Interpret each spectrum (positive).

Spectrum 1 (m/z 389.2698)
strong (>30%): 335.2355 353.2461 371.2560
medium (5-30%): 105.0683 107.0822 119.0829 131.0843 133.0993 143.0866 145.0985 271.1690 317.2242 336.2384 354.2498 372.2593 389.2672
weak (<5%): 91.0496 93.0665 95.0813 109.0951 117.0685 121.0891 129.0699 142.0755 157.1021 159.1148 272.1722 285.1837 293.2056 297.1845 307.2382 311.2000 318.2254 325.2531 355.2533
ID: Ion C24H37O4+, likely [M+H]+ of C24H36O4; structure open. Class: Steroids and steroid derivatives. Retention 900 s.
Peaks:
  389.2672 C24H37O4+ precursor
  371.2560 C24H35O3+
  353.2461 C24H33O2+
  335.2355 C24H31O+
  317.2242 C24H29+
  311.2000 C21H27O2+
  271.1690 C18H23O2+
  143.0866 C11H11+
  133.0993 C10H13+
  131.0843 C10H11+
  105.0683 C8H9+

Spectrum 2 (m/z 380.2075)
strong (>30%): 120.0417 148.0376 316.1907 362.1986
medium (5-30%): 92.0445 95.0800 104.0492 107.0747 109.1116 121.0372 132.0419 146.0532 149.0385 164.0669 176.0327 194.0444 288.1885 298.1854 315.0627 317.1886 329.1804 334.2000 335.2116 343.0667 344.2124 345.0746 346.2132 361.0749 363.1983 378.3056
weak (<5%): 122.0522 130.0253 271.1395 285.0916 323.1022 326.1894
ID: Ion formula probably C20H30NO6+. Retention 932 s.
Peaks:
  362.1986 C20H28NO5+
  334.2000 C19H28NO4+
  316.1907 C19H26NO3+
  194.0444 C9H8NO4+
  176.0327 C9H6NO3+
  148.0376 C8H6NO2+
  104.0492 C7H6N+

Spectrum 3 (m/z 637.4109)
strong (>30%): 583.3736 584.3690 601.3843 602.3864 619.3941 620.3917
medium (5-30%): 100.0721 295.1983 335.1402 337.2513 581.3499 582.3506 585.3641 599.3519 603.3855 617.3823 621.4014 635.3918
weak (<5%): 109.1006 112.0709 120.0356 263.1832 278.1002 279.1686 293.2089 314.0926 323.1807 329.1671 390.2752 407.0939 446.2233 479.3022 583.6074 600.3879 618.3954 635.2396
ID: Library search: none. No confident formula. Neutral losses: H2O to 619.3941, 2 H2O to 601.3843, 3 H2O to 583.3736. Retention 953 s.

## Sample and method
Organism: Streptomyces
Instrument: micrOTOF-Q II
Medium: A1 liquid medium
Insecticidal activity class: A
Material: bacterial culture extract
Extract: ethyl acetate
Method: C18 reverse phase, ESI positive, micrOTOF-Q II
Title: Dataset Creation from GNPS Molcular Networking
